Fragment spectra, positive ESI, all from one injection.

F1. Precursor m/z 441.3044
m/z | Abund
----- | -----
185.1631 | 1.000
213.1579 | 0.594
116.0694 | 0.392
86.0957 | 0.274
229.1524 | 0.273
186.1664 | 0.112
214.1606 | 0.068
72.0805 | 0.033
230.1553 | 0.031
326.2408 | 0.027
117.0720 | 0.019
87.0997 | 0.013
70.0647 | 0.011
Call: Likely formula C22H40N4O5 ([M+H]+, ion C22H41N4O5+). This scan alone may not settle the call. Observed at 210 s.
Peak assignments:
m/z 86.0957 C5H12N+
m/z 116.0694 C5H10NO2+
m/z 185.1631 C10H21N2O+
m/z 213.1579 C11H21N2O2+
m/z 229.1524 C11H21N2O3+

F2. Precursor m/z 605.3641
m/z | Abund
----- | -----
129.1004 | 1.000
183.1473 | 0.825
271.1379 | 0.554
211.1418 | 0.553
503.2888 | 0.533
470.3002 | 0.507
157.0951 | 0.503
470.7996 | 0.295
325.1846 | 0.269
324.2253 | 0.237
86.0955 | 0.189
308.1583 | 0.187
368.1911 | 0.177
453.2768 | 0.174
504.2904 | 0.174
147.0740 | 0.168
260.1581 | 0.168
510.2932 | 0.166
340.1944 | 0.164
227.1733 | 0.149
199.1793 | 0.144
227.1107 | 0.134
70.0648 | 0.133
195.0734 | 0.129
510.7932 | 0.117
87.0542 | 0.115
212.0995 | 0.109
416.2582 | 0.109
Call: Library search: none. Formula: undetermined. Small ions: 87.0542 C3H7N2O+, 86.0955 C5H12N+, 70.0648 C4H8N+. Possible markers: 86.0955 (leucine or isoleucine immonium). Observed at 213 s.

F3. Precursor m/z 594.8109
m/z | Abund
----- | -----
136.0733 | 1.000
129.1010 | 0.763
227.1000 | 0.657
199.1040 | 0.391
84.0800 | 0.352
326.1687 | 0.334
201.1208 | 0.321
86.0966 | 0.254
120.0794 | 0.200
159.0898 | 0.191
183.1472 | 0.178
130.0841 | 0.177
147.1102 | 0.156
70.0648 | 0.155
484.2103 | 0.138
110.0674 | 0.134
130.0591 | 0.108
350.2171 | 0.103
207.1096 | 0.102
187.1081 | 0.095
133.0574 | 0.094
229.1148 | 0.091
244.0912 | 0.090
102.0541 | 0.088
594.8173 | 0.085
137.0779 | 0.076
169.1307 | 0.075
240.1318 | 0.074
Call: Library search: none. Formula: undetermined. Small ions: 102.0541 C4H8NO2+, 86.0966 C5H12N+, 84.0800 C5H10N+, 70.0648 C4H8N+. Possible markers: 86.0966 (leucine or isoleucine immonium), 84.0800 (lysine or pipecolate immonium), 70.0648 (proline immonium). Observed at 214 s.

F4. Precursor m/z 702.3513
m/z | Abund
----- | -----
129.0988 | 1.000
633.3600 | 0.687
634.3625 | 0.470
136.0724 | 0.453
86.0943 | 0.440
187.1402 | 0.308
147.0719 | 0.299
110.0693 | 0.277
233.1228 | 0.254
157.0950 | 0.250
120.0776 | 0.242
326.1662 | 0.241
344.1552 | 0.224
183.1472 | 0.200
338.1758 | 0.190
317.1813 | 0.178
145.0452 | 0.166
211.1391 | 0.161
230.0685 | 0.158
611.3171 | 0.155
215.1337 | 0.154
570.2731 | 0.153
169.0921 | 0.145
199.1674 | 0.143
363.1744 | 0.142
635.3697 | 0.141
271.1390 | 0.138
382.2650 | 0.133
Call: Best ion formula, uncertain: C30H56NO17+. This ion alone may not settle the call. Observed at 219 s.
Peak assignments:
m/z 199.1674 C12H23O2+
m/z 271.1390 C10H23O8+
m/z 338.1758 C21H24NO3+
m/z 344.1552 C12H26NO10+
m/z 363.1744 C27H23O+
m/z 570.2731 C24H44NO14+ loss of C6H12O3

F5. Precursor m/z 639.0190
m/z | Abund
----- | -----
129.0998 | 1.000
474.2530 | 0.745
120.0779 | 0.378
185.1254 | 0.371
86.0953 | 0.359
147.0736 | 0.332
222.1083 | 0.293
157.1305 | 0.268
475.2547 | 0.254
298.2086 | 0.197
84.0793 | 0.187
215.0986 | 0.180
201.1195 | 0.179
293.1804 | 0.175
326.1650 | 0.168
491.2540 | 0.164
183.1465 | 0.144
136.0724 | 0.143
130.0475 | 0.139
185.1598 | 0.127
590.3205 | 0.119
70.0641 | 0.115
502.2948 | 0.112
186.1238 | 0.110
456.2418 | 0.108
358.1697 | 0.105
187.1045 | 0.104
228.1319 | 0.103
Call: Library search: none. Formula: undetermined. Small ions: 86.0953 C5H12N+, 84.0793 C5H10N+, 70.0641 C4H8N+. Possible markers: 86.0953 (leucine or isoleucine immonium), 84.0793 (lysine or pipecolate immonium). Observed at 221 s.

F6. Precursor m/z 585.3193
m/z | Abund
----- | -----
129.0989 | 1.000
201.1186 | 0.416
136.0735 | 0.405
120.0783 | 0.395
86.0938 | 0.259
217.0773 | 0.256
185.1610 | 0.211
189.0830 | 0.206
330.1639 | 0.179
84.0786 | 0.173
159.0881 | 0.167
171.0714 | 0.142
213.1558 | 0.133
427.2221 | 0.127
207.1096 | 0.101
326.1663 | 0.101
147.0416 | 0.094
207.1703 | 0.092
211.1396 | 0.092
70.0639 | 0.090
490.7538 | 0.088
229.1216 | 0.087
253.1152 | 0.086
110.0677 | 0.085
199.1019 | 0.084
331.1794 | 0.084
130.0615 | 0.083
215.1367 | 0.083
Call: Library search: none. Formula: undetermined. Small ions: 70.0639 C4H8N+. Observed at 223 s.

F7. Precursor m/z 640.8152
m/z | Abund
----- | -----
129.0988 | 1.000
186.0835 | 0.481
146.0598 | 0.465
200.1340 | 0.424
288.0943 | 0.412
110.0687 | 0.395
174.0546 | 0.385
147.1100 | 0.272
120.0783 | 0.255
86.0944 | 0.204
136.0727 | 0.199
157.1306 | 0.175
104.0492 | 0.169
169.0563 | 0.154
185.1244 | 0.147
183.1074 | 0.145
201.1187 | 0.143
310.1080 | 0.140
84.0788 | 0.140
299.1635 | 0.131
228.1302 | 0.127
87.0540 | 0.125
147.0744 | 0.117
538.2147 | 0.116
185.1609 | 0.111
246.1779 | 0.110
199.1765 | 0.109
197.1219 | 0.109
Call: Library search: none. Formula: undetermined. Small ions: 147.0744 C5H11N2O3+, 104.0492 C7H6N+, 87.0540 C3H7N2O+. Observed at 225 s.

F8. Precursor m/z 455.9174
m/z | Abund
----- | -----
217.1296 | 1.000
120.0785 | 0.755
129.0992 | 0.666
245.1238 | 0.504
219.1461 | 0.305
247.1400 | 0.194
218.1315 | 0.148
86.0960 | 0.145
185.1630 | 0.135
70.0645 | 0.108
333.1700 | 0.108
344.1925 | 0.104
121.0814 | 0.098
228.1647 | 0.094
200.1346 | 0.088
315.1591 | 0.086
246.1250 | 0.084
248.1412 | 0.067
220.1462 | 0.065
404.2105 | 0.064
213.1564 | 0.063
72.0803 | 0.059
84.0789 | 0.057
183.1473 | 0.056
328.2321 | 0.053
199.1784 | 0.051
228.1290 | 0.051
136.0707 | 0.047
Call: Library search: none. Formula: undetermined. Small ions: 86.0960 C5H12N+, 84.0789 C5H10N+, 72.0803 C4H10N+, 70.0645 C4H8N+. Observed at 228 s.

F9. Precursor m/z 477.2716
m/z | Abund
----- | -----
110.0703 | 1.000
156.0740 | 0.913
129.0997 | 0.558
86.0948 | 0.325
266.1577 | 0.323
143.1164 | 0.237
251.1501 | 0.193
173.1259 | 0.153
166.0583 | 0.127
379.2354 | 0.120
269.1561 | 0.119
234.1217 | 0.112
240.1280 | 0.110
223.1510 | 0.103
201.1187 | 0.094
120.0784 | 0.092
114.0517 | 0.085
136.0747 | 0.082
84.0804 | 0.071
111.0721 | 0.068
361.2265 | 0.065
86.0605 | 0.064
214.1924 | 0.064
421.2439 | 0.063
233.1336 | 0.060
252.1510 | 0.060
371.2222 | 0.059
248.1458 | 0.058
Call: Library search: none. Formula: undetermined. Small ions: 86.0948 C5H12N+, 86.0605 C4H8NO+, 84.0804 C5H10N+. Possible markers: 86.0948 (leucine or isoleucine immonium). Observed at 231 s.

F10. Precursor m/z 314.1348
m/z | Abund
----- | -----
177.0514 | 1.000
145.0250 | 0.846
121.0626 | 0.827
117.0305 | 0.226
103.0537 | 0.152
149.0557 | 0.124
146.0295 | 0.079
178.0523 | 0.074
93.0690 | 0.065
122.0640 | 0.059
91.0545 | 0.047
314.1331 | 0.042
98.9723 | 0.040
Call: Best ion formula, uncertain: C18H20NO4+. This scan alone may not settle the call. Some main peaks are unassigned, so the spectrum may be mixed. Observed at 238 s.

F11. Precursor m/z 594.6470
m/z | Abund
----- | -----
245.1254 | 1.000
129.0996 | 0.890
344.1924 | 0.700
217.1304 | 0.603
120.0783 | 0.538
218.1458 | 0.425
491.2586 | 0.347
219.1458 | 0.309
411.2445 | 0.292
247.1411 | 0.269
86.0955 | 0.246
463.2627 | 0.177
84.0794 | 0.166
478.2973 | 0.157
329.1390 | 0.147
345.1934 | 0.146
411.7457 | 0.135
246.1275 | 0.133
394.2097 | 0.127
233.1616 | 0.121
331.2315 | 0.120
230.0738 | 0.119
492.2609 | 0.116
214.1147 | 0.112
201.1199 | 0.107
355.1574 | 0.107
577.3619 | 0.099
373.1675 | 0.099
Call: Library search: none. Formula: undetermined. Small ions: 86.0955 C5H12N+, 84.0794 C5H10N+. Possible markers: 86.0955 (leucine or isoleucine immonium), 84.0794 (lysine or pipecolate immonium). Observed at 250 s.

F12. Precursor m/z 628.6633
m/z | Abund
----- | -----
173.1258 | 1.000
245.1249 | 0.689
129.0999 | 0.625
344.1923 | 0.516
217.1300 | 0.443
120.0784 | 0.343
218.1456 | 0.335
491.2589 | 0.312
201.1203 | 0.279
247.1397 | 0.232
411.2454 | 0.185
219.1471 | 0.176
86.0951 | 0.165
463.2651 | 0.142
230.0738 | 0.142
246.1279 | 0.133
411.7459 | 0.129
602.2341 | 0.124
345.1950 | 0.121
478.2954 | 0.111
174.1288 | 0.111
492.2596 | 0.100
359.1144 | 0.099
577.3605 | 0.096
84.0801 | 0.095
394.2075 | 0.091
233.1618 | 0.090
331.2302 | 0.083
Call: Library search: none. Formula: undetermined. Small ions: 86.0951 C5H12N+, 84.0801 C5H10N+. Possible markers: 86.0951 (leucine or isoleucine immonium). Observed at 252 s.

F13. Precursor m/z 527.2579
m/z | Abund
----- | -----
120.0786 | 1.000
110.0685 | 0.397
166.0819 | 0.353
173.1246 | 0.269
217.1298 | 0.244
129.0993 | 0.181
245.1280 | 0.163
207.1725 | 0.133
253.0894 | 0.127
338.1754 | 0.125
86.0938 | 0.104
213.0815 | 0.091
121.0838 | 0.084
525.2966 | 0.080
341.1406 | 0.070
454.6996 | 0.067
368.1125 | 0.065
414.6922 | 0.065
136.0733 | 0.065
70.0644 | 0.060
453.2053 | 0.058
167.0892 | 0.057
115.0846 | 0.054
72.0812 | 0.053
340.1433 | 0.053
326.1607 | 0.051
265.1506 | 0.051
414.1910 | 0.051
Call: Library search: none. Formula: undetermined. Small ions: 115.0846 C5H11N2O+, 72.0812 C4H10N+, 70.0644 C4H8N+. Observed at 253 s.

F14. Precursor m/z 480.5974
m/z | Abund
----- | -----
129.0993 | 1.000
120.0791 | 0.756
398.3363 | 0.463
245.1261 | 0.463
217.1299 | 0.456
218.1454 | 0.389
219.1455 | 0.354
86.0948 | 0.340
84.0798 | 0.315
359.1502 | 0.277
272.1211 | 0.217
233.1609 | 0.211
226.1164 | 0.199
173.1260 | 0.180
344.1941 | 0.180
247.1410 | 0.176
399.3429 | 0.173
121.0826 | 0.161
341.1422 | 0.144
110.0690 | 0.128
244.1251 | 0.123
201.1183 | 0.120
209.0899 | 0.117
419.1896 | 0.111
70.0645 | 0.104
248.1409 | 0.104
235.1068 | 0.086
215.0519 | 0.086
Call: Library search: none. Formula: undetermined. Small ions: 86.0948 C5H12N+, 84.0798 C5H10N+, 70.0645 C4H8N+. Possible markers: 86.0948 (leucine or isoleucine immonium), 84.0798 (lysine or pipecolate immonium). Observed at 254 s.

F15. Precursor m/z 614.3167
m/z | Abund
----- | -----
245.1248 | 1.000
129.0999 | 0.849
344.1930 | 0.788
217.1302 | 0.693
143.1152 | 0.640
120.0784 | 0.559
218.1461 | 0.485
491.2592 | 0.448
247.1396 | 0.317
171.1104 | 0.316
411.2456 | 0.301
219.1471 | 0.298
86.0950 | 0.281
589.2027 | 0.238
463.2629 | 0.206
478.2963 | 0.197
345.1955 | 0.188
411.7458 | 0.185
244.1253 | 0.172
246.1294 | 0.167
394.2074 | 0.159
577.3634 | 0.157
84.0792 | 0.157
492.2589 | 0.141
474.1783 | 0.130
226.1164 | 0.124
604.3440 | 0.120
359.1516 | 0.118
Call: Best ion formula, uncertain: C26H44N7O10+. This spectrum alone may not be enough to confirm it. Observed at 255 s.
Peak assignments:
m/z 84.0792 C5H10N+
m/z 86.0950 C5H12N+
m/z 219.1471 C13H19N2O+
m/z 226.1164 C10H16N3O3+
m/z 244.1253 C5H18N5O6+
m/z 247.1396 C9H19N4O4+
m/z 474.1783 C18H28N5O10+ loss of C8H16N2
m/z 492.2589 C22H34N7O6+ loss of C4H10O4

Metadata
Source: Solanum tuberosum
Acquired on: maXis
Preparation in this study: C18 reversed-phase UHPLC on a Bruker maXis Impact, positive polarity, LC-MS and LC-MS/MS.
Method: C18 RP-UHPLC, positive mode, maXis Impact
Study: Food potato 2018
